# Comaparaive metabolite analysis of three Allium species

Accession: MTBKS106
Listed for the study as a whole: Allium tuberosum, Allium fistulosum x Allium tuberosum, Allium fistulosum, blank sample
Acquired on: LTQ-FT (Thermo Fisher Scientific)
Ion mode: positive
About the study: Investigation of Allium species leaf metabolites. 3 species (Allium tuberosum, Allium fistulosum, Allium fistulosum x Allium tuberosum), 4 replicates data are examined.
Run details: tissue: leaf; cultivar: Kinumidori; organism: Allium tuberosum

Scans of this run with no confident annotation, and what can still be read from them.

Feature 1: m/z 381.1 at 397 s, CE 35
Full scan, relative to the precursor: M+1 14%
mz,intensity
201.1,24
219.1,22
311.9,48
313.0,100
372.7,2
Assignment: Reads as inorganic or metal-containing ion. A better scan would help confirm this. Estimated probability 0.78.

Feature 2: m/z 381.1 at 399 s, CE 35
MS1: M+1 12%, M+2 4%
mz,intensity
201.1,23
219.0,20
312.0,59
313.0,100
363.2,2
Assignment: Reads as inorganic or metal-containing ion. A better scan would help confirm this. Estimated probability 0.78.

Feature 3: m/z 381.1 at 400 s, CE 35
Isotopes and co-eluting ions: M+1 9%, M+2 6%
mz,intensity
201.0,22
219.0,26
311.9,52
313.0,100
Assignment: Reads as inorganic or metal-containing ion. A better scan would help confirm this. Estimated probability 0.78.

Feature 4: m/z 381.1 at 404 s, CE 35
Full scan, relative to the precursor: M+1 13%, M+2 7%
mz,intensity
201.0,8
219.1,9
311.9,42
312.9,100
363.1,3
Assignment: Reads as inorganic or metal-containing ion. Estimated probability 0.80.

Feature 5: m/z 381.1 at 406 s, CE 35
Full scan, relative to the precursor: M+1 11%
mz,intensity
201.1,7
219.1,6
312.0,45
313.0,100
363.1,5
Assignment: Reads as inorganic or metal-containing ion. A better scan would help confirm this. Estimated probability 0.78.

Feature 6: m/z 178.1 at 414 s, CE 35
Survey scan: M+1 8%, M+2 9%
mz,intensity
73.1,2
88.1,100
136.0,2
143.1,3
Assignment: Best ion formula, uncertain: C6H12NO3S+. A better scan would help confirm this.

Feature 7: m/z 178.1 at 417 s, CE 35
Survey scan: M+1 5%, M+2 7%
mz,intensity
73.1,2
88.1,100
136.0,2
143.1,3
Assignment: Best ion formula, uncertain: C6H12NO3S+. A better scan would help confirm this. Estimated probability 0.88.

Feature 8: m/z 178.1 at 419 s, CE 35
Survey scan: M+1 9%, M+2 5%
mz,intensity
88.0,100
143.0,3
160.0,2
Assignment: Best ion formula, uncertain: C6H12NO3S+. A better scan would help confirm this. Estimated probability 0.88.
